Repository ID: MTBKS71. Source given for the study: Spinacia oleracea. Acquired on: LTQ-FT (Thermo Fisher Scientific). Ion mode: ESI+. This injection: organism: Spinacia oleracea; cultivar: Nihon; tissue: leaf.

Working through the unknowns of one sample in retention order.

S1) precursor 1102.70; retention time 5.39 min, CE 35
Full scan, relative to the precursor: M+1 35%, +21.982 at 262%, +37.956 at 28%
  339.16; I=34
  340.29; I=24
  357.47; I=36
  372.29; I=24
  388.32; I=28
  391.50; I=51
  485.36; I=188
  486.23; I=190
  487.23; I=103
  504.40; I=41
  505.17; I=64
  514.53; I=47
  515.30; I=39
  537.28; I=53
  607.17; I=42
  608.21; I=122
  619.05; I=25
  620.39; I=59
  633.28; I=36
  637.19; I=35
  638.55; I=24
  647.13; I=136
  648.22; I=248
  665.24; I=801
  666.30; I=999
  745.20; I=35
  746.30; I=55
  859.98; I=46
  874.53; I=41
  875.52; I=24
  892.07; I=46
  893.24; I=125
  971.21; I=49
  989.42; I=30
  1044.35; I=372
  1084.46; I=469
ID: [M+H]+ of C60H92N8O11; a weak lead is Aureobasidin A, CCC(C)C1NC(=O)C2CCCN2C(=O)C(Cc2ccccc2)N(C)C(=O)C(Cc2ccccc2)NC(=O)C(C(C)C)N(C)C(=O)C(C(C)CC)OC(=O)C(C(C)(C)O)N(C)C(=O)C(CC(C)C)NC(=O)C(C(C)C)N(C)C1=O or something close to it. What was isolated is the M+1 isotope of that ion.

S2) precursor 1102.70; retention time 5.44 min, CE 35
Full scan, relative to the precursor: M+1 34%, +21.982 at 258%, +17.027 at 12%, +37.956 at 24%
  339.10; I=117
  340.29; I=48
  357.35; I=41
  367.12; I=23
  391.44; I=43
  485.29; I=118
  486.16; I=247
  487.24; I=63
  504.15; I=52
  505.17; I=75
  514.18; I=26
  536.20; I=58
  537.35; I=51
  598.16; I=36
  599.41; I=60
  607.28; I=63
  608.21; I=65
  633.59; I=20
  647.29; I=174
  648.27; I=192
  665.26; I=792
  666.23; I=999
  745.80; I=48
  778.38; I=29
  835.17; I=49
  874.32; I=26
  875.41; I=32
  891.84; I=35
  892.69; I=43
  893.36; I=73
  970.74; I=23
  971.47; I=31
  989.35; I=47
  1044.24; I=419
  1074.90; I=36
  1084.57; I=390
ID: [M+H]+ of C60H92N8O11; a weak lead is Aureobasidin A, CCC(C)C1NC(=O)C2CCCN2C(=O)C(Cc2ccccc2)N(C)C(=O)C(Cc2ccccc2)NC(=O)C(C(C)C)N(C)C(=O)C(C(C)CC)OC(=O)C(C(C)(C)O)N(C)C(=O)C(CC(C)C)NC(=O)C(C(C)C)N(C)C1=O or something close to it. What was isolated is the M+1 isotope of that ion.

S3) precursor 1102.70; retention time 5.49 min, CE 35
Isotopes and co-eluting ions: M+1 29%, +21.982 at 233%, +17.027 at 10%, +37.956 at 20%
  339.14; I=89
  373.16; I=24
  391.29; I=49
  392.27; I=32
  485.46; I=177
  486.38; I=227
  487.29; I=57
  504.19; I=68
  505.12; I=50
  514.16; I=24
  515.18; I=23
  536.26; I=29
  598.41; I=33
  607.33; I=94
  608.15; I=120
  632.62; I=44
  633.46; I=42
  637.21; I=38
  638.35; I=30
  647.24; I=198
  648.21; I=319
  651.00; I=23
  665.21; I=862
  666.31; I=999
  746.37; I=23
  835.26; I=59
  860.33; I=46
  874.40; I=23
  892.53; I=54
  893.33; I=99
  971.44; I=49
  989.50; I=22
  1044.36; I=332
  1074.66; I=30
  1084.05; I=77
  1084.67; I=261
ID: [M+H]+ of C60H92N8O11; a weak lead is Aureobasidin A, CCC(C)C1NC(=O)C2CCCN2C(=O)C(Cc2ccccc2)N(C)C(=O)C(Cc2ccccc2)NC(=O)C(C(C)C)N(C)C(=O)C(C(C)CC)OC(=O)C(C(C)(C)O)N(C)C(=O)C(CC(C)C)NC(=O)C(C(C)C)N(C)C1=O or something close to it. What was isolated is the M+1 isotope of that ion.

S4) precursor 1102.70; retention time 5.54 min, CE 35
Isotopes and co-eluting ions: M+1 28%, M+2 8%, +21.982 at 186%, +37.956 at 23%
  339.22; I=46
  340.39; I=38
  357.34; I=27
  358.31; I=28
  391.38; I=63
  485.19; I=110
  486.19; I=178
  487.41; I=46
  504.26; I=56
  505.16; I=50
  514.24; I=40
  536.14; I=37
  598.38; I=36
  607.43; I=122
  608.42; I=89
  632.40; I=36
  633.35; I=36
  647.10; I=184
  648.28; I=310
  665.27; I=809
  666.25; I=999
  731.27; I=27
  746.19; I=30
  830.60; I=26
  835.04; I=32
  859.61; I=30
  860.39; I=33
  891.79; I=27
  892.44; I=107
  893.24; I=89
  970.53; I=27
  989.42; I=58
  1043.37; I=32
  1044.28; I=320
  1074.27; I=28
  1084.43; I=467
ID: [M+H]+ of C60H92N8O11; a weak lead is Aureobasidin A, CCC(C)C1NC(=O)C2CCCN2C(=O)C(Cc2ccccc2)N(C)C(=O)C(Cc2ccccc2)NC(=O)C(C(C)C)N(C)C(=O)C(C(C)CC)OC(=O)C(C(C)(C)O)N(C)C(=O)C(CC(C)C)NC(=O)C(C(C)C)N(C)C1=O or something close to it. What was isolated is the M+1 isotope of that ion.

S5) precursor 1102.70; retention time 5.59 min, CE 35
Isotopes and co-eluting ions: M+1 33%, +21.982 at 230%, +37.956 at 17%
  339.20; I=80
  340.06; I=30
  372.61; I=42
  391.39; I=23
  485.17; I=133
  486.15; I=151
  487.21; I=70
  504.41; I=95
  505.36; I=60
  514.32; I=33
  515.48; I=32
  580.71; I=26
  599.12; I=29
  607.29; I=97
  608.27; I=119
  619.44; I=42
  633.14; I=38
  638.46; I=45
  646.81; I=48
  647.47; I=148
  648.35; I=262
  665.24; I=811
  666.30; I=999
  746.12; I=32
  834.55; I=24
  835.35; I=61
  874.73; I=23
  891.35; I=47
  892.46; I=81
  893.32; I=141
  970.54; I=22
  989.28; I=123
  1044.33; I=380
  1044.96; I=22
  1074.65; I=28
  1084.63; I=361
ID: [M+H]+ of C60H92N8O11; a weak lead is Aureobasidin A, CCC(C)C1NC(=O)C2CCCN2C(=O)C(Cc2ccccc2)N(C)C(=O)C(Cc2ccccc2)NC(=O)C(C(C)C)N(C)C(=O)C(C(C)CC)OC(=O)C(C(C)(C)O)N(C)C(=O)C(CC(C)C)NC(=O)C(C(C)C)N(C)C1=O or something close to it. What was isolated is the M+1 isotope of that ion.

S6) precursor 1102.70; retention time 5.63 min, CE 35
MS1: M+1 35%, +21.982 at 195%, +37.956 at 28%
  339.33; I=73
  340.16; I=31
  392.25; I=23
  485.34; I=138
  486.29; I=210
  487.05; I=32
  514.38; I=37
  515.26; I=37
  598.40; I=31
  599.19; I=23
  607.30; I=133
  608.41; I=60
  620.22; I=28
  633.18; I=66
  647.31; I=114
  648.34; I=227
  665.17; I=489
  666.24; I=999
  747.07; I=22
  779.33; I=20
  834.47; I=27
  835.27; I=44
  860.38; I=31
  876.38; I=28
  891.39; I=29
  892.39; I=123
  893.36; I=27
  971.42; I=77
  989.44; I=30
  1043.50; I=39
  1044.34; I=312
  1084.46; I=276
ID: [M+H]+ of C60H92N8O11; a weak lead is Aureobasidin A, CCC(C)C1NC(=O)C2CCCN2C(=O)C(Cc2ccccc2)N(C)C(=O)C(Cc2ccccc2)NC(=O)C(C(C)C)N(C)C(=O)C(C(C)CC)OC(=O)C(C(C)(C)O)N(C)C(=O)C(CC(C)C)NC(=O)C(C(C)C)N(C)C1=O or something close to it. What was isolated is the M+1 isotope of that ion.

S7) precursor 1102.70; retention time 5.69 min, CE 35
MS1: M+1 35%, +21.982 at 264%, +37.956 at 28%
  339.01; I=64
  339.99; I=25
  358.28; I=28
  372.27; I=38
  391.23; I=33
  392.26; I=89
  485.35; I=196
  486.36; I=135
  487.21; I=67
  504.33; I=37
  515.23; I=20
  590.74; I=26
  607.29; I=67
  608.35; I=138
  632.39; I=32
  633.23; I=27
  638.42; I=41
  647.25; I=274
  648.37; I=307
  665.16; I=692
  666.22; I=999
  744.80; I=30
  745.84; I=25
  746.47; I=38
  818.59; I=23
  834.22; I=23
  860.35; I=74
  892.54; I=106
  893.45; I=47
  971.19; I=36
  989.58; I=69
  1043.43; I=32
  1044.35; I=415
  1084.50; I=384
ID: [M+H]+ of C60H92N8O11; a weak lead is Aureobasidin A, CCC(C)C1NC(=O)C2CCCN2C(=O)C(Cc2ccccc2)N(C)C(=O)C(Cc2ccccc2)NC(=O)C(C(C)C)N(C)C(=O)C(C(C)CC)OC(=O)C(C(C)(C)O)N(C)C(=O)C(CC(C)C)NC(=O)C(C(C)C)N(C)C1=O or something close to it. What was isolated is the M+1 isotope of that ion.

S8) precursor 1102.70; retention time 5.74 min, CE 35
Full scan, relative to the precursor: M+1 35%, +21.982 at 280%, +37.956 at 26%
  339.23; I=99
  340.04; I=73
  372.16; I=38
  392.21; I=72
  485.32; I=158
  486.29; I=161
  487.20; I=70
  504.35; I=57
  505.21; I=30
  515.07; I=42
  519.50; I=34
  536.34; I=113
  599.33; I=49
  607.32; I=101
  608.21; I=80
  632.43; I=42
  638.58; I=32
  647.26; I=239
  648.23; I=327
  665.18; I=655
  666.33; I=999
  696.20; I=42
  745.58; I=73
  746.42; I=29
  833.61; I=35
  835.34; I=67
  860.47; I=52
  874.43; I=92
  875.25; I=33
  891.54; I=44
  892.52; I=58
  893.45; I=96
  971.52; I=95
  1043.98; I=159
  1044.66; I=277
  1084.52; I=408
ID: [M+H]+ of C60H92N8O11; a weak lead is Aureobasidin A, CCC(C)C1NC(=O)C2CCCN2C(=O)C(Cc2ccccc2)N(C)C(=O)C(Cc2ccccc2)NC(=O)C(C(C)C)N(C)C(=O)C(C(C)CC)OC(=O)C(C(C)(C)O)N(C)C(=O)C(CC(C)C)NC(=O)C(C(C)C)N(C)C1=O or something close to it. What was isolated is the M+1 isotope of that ion.

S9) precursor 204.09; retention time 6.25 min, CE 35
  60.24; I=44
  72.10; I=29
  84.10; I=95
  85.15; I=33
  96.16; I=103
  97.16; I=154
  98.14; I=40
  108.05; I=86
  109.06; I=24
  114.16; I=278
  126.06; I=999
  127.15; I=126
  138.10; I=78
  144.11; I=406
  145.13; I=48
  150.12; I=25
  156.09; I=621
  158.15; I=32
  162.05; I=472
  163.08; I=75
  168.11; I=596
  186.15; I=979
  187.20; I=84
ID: Best ion formula, uncertain: C8H14NO5+. This spectrum alone may not be enough to confirm it.

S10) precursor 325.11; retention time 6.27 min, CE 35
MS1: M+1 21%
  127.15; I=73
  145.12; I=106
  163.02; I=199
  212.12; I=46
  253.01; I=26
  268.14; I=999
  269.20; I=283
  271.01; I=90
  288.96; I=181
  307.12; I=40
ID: Best ion formula, uncertain: C12H21O10+. This spectrum alone may not be enough to confirm it.

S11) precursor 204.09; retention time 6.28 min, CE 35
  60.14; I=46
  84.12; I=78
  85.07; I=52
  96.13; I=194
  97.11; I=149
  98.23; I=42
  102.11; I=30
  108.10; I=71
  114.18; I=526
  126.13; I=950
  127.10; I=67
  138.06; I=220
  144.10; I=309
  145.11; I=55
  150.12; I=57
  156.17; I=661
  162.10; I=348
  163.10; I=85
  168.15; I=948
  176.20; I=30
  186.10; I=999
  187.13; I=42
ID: Best ion formula, uncertain: C8H14NO5+. This spectrum alone may not be enough to confirm it.

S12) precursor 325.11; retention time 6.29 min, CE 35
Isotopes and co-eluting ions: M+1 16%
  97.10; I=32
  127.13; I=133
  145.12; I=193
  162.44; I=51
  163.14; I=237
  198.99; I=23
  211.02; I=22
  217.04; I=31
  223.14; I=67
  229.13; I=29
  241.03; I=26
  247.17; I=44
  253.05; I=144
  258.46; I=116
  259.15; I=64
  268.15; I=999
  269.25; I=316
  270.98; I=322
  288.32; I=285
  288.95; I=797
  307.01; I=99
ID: Best ion formula, uncertain: C12H21O10+. This spectrum alone may not be enough to confirm it.

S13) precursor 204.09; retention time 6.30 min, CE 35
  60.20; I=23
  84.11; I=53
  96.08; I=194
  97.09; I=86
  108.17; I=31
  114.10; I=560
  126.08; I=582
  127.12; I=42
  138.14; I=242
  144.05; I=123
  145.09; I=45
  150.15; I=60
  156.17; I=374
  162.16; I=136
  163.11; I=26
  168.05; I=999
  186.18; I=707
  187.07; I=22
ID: Best ion formula, uncertain: C8H14NO5+. This spectrum alone may not be enough to confirm it.

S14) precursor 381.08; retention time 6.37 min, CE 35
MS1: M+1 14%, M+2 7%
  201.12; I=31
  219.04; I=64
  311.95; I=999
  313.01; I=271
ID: Reads as inorganic or metal-containing ion. This scan alone may not settle the call.

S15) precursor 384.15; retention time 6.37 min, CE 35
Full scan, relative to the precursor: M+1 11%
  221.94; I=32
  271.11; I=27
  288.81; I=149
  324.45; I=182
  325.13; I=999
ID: Best ion formula, uncertain: C14H26NO11+. This spectrum alone may not be enough to confirm it.
